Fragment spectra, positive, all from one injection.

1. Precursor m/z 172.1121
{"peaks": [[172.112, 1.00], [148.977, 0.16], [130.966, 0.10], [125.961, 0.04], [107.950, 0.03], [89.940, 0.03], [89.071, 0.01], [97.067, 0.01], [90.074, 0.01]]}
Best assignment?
Likely inorganic or metal-containing ion. Confidence 0.80. RT 56 s.

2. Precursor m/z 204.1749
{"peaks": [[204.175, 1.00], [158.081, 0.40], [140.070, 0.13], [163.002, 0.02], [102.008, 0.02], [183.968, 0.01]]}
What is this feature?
Formula: undetermined. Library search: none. RT 57 s.

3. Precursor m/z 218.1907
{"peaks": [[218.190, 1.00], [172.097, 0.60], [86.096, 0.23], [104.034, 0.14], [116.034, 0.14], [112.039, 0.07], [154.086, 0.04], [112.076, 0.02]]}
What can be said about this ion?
Fragments with one fitting formula: 86.096 C5H12N+. Possible markers: 86.096 (leucine or isoleucine immonium). Formula: undetermined. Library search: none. RT 114 s.

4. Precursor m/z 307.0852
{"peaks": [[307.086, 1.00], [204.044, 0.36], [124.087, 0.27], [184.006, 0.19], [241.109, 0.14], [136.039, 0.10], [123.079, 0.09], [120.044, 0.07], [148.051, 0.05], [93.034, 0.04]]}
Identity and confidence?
Likely Cc1cc(C)nc(NS(=O)(=O)c2ccc(NC=O)cc2)n1 (C13H14N4O3S, [M+H]+). Class: Benzene and substituted derivatives. Confidence 0.73. RT 117 s.
Peak formulas, by exact mass: 93.034 C6H5O+; 120.044 C7H6NO+; 123.079 C6H9N3+•; 124.087 C6H10N3+; 136.039 C7H6NO2+; 148.051 C7H6N3O+; 184.006 C7H6NO3S+; 204.044 C6H10N3O3S+; 241.109 C13H13N4O+; 307.086 C13H15N4O3S+ (precursor)
Ranked candidates for C13H14N4O3S [M+H]+: Cc1cc(C)nc(NS(=O)(=O)c2ccc(NC=O)cc2)n1 (0.73); other (0.27)

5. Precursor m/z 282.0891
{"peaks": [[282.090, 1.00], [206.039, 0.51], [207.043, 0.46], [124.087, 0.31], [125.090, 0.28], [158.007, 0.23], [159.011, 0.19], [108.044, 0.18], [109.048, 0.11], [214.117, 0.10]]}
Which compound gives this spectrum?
Fragments with one fitting formula: 124.087 C6H10N3+, 108.044 C6H6NO+. Formula: undetermined. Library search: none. RT 118 s.

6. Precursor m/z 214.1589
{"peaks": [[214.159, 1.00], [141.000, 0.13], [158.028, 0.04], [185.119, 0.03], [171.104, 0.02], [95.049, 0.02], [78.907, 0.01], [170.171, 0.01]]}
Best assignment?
Ion formula probably C15H20N+. This ion alone may not settle the call. RT 120 s.

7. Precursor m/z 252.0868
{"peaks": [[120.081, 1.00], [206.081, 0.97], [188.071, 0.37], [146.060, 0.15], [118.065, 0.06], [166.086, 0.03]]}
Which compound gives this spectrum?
Likely n-carboxyacetyl-d-phenylalanine, O=C(O)CC(=O)NC(Cc1ccccc1)C(=O)O (C12H13NO5, [M+H]+). Class: Carboxylic acids and derivatives. Confidence 0.75. RT 132 s.
Peak formulas, by exact mass: 118.065 C8H8N+; 120.081 C8H10N+ phenylalanine immonium; 146.060 C9H8NO+; 188.071 C11H10NO2+; 206.081 C11H12NO3+
Ranked candidates for C12H13NO5 [M+H]+: n-carboxyacetyl-d-phenylalanine, O=C(O)CC(=O)NC(Cc1ccccc1)C(=O)O (0.75); other (0.25)

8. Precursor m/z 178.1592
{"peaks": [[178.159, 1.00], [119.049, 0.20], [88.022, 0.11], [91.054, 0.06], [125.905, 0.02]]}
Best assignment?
Ion formula probably C12H20N+. RT 152 s.

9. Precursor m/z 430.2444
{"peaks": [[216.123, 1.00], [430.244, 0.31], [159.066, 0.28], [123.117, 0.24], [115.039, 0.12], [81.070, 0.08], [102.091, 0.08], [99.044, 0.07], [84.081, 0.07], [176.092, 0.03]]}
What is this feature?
Likely COC(=O)CCC(=O)OCCN1C(C)(C)CC(OC(=O)CCC(=O)OC)CC1(C)C (C21H35NO8, [M+H]+). Class: Carboxylic acids and derivatives. Confidence 0.78. RT 156 s.
Peak formulas, by exact mass: 81.070 C6H9+; 84.081 C5H10N+ tetrahydropyridinium (piperidine type); 99.044 C5H7O2+; 102.091 C5H12NO+; 115.039 C5H7O3+; 123.117 C9H15+; 159.066 C7H11O4+; 216.123 C10H18NO4+; 430.244 C21H36NO8+ (precursor)
Ranked candidates for C21H35NO8 [M+H]+: COC(=O)CCC(=O)OCCN1C(C)(C)CC(OC(=O)CCC(=O)OC)CC1(C)C (0.78); other (0.22)

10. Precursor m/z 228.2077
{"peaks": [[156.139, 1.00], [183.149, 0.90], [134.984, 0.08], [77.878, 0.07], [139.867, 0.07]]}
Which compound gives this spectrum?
Ion formula probably C12H26N3O+. A better scan would help confirm this. Confidence 0.74. RT 171 s.
Peak formulas, by exact mass: 156.139 C9H18NO+; 183.149 C10H19N2O+

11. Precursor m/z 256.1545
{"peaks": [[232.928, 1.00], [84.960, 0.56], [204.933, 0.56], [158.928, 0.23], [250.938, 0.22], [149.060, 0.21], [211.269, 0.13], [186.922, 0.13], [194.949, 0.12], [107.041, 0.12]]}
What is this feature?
Likely inorganic or metal-containing ion. Confidence 0.80. RT 174 s.

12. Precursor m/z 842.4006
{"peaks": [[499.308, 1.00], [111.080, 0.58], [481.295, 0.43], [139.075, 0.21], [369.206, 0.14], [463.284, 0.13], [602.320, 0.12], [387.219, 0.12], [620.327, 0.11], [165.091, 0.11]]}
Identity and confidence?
Fragments with one fitting formula: 165.091 C10H13O2+, 111.080 C7H11O+. Formula: undetermined. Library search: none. RT 180 s.

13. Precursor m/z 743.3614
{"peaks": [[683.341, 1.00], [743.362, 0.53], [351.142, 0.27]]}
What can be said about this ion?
[M+Na]+ of C38H56O13; probably Cucurbitacin B 2-O-beta-D-glucoside, CC(=O)OC(C)(C)C=CC(=O)C(C)(O)C1C(O)CC2(C)C3CC=C4C(CC(OC5OC(CO)C(O)C(O)C5O)C(=O)C4(C)C)C3(C)C(=O)CC12C or a near isomer. Class: Steroids and steroid derivatives. Confidence 0.87. RT 221 s.
Peak formulas, by exact mass: 351.142 C16H24NaO7+; 683.341 C36H52NaO11+; 743.362 C38H56NaO13+ (precursor)
Ranked candidates for C38H56O13 [M+Na]+: Cucurbitacin B 2-O-beta-D-glucoside, CC(=O)OC(C)(C)C=CC(=O)C(C)(O)C1C(O)CC2(C)C3CC=C4C(CC(OC5OC(CO)C(O)C(O)C5O)C(=O)C4(C)C)C3(C)C(=O)CC12C (0.49); CC(=O)OC(C)(C)C=CC(=O)C(C)(O)C1C(OC2OC(CO)C(O)C(O)C2O)CC2(C)C3CC=C4C(CC(O)C(=O)C4(C)C)C3(C)C(=O)CC12C (0.05); CC(=O)OC(C)(C)C=CC(=O)C(C)(O)C1C(O)CC2(C)C3CC=C4C(CC5OC6OC(CO)C(O)C(O)C6OC5(O)C4(C)C)C3(C)C(=O)CC12C (0.05); other (0.41)

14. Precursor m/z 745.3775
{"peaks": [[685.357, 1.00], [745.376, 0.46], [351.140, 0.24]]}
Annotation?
C38H58NaO13+; most likely C38H58O13 as [M+Na]+. No structure assigned. Confidence 0.80. RT 225 s.
Peak formulas, by exact mass: 351.140 C16H24NaO7+; 685.357 C36H54NaO11+; 745.376 C38H58NaO13+ (precursor)
Ranked candidates for C38H58O13 [M+Na]+: Arvenin II, CC(=O)OC(C)(C)CCC(=O)C(C)(O)C1C(O)CC2(C)C3CC=C4C(CC(OC5OC(CO)C(O)C(O)C5O)C(=O)C4(C)C)C3(C)C(=O)CC12C (0.31); other (0.69)

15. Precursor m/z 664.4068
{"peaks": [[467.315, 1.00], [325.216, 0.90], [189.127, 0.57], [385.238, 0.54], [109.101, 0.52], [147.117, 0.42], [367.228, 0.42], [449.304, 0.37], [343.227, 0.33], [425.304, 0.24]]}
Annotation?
C36H58NO10+; most likely C36H54O10 as [M+NH4]+. No structure assigned. Class: Steroids and steroid derivatives. Confidence 0.89. RT 249 s.
Peak formulas, by exact mass: 109.101 C8H13+; 147.117 C11H15+; 189.127 C13H17O+; 325.216 C22H29O2+; 343.227 C22H31O3+; 367.228 C24H31O3+; 385.238 C24H33O4+; 425.304 C28H41O3+; 467.315 C30H43O4+
Ranked candidates for C36H54O10 [M+NH4]+: CC(C)=CC1CC(C)(O)C2C(CC3(C)C4CC=C5C(CC(OC6OC(CO)C(O)C(O)C6O)C(=O)C5(C)C)C4(C)C(=O)CC23C)O1 (in silico) (0.12); other (0.88)

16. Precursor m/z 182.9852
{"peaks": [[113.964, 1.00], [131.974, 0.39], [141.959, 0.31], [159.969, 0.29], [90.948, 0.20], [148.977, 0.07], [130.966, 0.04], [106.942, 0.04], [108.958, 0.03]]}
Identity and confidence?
Likely inorganic or metal-containing ion. Confidence 0.80. RT 267 s.

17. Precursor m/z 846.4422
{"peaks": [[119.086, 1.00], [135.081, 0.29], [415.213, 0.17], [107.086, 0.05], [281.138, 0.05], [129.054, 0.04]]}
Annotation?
Fragments with one fitting formula: 135.081 C9H11O+, 119.086 C9H11+, 107.086 C8H11+. Formula: undetermined. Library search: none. RT 290 s.

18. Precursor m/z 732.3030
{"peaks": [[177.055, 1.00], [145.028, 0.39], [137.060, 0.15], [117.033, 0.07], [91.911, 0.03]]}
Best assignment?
Tentatively COc1cc(C=CC(=O)OCC(Cc2ccc(O)c(OC)c2)C(COC(=O)C=Cc2ccc(O)c(OC)c2)Cc2ccc(O)c(OC)c2)ccc1O (C40H42O12, [M+NH4]+). Class: Dibenzylbutane lignans. Confidence 0.65. RT 291 s.
Peak formulas, by exact mass: 117.033 C8H5O+; 137.060 C8H9O2+; 145.028 C9H5O2+; 177.055 C10H9O3+
Ranked candidates for C40H42O12 [M+NH4]+: COc1cc(C=CC(=O)OCC(Cc2ccc(O)c(OC)c2)C(COC(=O)C=Cc2ccc(O)c(OC)c2)Cc2ccc(O)c(OC)c2)ccc1O (0.65); COc1ccc(C=CC(=O)OCC(Cc2ccc(O)c(OC)c2)C(COC(=O)C=Cc2ccc(O)c(OC)c2)Cc2ccc(O)c(OC)c2)cc1O (0.07); other (0.28)

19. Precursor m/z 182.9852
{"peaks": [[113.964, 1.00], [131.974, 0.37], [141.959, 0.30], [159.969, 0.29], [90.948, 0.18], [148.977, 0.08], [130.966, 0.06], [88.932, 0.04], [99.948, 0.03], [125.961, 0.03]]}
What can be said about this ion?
Likely inorganic or metal-containing ion. Confidence 0.80. RT 293 s.

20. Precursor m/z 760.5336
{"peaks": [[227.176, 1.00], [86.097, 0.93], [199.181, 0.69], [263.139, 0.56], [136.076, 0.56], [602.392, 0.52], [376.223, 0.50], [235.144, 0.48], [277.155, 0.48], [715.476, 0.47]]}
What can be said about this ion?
Precursor loses C2H7N to 715.476. Fragments with one fitting formula: 136.076 C8H10NO+, 86.097 C5H12N+. Possible markers: 136.076 (tyrosine immonium). Formula: undetermined. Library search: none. RT 301 s.

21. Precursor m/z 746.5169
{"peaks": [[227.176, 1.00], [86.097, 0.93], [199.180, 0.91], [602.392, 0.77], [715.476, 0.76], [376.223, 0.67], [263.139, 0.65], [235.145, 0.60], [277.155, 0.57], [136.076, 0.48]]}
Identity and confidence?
Ion formula probably C39H68N7O7+. This ion alone may not settle the call. Confidence 0.75. RT 301 s.
Peak formulas, by exact mass: 86.097 C5H12N+; 136.076 C8H10NO+; 199.180 C11H23N2O+; 227.176 C12H23N2O2+; 235.145 C13H19N2O2+; 263.139 C14H19N2O3+; 277.155 C15H21N2O3+; 602.392 C32H52N5O6+; 715.476 C38H63N6O7+

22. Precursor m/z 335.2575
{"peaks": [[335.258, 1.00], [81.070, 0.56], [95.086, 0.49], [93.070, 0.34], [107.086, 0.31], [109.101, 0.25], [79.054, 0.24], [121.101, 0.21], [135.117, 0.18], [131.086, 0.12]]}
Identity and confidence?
A weak lead: MG 18:3, C21H36O4, [M+H-H2O]+. Confidence 0.69. RT 301 s.
Peak formulas, by exact mass: 79.054 C6H7+; 81.070 C6H9+; 93.070 C7H9+; 95.086 C7H11+; 107.086 C8H11+; 109.101 C8H13+; 121.101 C9H13+; 131.086 C10H11+; 135.117 C10H15+; 335.258 C21H35O3+ (precursor)

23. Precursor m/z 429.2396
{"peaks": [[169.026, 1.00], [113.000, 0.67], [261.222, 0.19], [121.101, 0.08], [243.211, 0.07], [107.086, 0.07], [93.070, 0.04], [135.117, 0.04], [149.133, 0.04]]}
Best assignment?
Ion formula probably C22H38O6P+. This ion alone may not settle the call. Confidence 0.71. RT 302 s.
Peak formulas, by exact mass: 93.070 C7H9+; 107.086 C8H11+; 113.000 CH6O4P+; 121.101 C9H13+; 135.117 C10H15+; 169.026 C4H10O5P+; 243.211 C18H27+; 261.222 C18H29O+

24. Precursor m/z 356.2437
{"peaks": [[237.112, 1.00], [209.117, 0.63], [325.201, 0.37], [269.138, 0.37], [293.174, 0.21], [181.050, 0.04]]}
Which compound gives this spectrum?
Ion formula probably C19H34NO5+. This ion alone may not settle the call. Confidence 0.77. RT 305 s.
Peak formulas, by exact mass: 181.050 C9H9O4+; 209.117 C12H17O3+; 269.138 C14H21O5+; 293.174 C17H25O4+; 325.201 C18H29O5+

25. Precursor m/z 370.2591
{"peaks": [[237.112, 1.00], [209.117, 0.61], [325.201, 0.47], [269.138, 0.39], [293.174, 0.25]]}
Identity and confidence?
Ion formula probably C20H36NO5+. Confidence 0.60. RT 305 s.
Peak formulas, by exact mass: 209.117 C12H17O3+; 269.138 C14H21O5+; 293.174 C17H25O4+; 325.201 C18H29O5+

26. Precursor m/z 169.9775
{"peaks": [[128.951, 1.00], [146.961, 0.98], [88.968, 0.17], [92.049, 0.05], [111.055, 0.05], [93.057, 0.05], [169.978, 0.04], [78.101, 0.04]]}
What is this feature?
Likely inorganic or metal-containing ion. Confidence 0.80. RT 307 s.

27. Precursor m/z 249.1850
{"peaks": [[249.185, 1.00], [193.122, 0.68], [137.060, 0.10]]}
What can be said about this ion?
Likely 3',5'-Bis(tert-butyl)-4'-hydroxyacetophenone, CC(=O)c1cc(C(C)(C)C)c(O)c(C(C)(C)C)c1 (C16H24O2, [M+H]+). Confidence 0.86. RT 311 s.
Peak formulas, by exact mass: 137.060 C8H9O2+; 193.122 C12H17O2+; 249.185 C16H25O2+ (precursor)
Ranked candidates for C16H24O2 [M+H]+: 3',5'-Bis(tert-butyl)-4'-hydroxyacetophenone, CC(=O)c1cc(C(C)(C)C)c(O)c(C(C)(C)C)c1 (0.86); 1-(3,5-dibutyl-4-hydroxyphenyl)ethanone, CCCCc1cc(C(C)=O)cc(CCCC)c1O (0.04); other (0.10)

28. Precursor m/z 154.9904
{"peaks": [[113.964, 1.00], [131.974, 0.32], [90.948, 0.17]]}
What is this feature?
Likely inorganic or metal-containing ion. Confidence 0.80. RT 313 s.

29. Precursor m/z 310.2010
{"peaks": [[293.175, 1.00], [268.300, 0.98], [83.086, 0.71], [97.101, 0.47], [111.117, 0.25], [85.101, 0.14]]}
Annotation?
Ion formula probably C17H28NO4+. Confidence 0.87. RT 317 s.
Peak formulas, by exact mass: 83.086 C6H11+; 85.101 C6H13+; 97.101 C7H13+; 111.117 C8H15+; 293.175 C17H25O4+

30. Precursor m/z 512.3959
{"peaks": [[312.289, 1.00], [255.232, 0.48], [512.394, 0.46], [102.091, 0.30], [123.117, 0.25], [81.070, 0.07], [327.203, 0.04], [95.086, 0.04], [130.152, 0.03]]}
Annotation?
C29H54NO6+; most likely C29H53NO6 as [M+H]+. No structure assigned. Confidence 0.77. RT 319 s.
Peak formulas, by exact mass: 81.070 C6H9+; 102.091 C5H12NO+; 123.117 C9H15+; 255.232 C16H31O2+; 312.289 C19H38NO2+; 512.394 C29H54NO6+ (precursor)
Ranked candidates for C29H53NO6 [M+H]+: CCCCCCCCCCCCCC(=O)OCCN1C(C)(C)CC(OC(=O)CCC(=O)O)CC1(C)C (in silico) (0.17); other (0.83)

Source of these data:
Species: Cucumis melo
Acquired on: Q Exactive
Sample: material: root; treatment: uninoculated control
Data set: bacterized plants
